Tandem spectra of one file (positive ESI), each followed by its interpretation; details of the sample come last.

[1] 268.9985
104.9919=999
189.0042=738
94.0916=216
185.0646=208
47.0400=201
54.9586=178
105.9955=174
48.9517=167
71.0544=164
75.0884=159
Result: Likely salt cluster ion: C6H9O6Na4+. This scan alone may not settle the call. Elutes at 7.5 min. Collision energy 35.

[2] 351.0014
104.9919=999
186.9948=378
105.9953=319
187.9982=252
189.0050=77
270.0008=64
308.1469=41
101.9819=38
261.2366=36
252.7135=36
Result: Likely salt cluster ion: C8H12O8Na5+. Elutes at 7.6 min. Collision energy 35.

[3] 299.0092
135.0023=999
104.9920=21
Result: Formula candidates: C7H12N2O7PS+ (score 0.16, explains 53%). Elutes at 7.5 min. Collision energy 35.

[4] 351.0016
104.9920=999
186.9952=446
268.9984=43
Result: Likely salt cluster ion: C8H12O8Na5+. Elutes at 7.5 min. Collision energy 35.

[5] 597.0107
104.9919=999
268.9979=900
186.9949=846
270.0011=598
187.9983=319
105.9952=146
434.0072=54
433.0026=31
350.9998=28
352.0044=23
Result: Likely salt cluster ion: C14H21O14Na8+. Elutes at 7.5 min. Collision energy 35.

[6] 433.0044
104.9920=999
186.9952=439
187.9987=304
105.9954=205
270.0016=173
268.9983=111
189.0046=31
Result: Likely salt cluster ion: C10H15O10Na6+. Elutes at 7.6 min. Collision energy 35.

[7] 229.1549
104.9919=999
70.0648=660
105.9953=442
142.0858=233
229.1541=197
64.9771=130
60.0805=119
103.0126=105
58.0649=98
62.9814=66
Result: The ion is C11H21N2O3+. This scan alone may not settle the call. Some main peaks are unassigned, so the spectrum may be mixed. Elutes at 7.5 min. Collision energy 35.

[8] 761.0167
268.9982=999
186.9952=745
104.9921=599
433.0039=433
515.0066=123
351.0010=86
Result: Likely salt cluster ion: C18H27O18Na10+. Elutes at 7.5 min. Collision energy 35.

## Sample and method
Sample origin: Homo sapiens
Mass spectrometer: Thermo Orbitrap Fusion Lumos Tribrid
Sample metadata: material: bone marrow serum; time: day 28 after CAR T infusion; clinical group: leukemia, short-term responder to CD19 CAR T therapy; treatment: CD19 CAR T cell therapy; method: HILIC positive; sample source: Bone marrow serum
Data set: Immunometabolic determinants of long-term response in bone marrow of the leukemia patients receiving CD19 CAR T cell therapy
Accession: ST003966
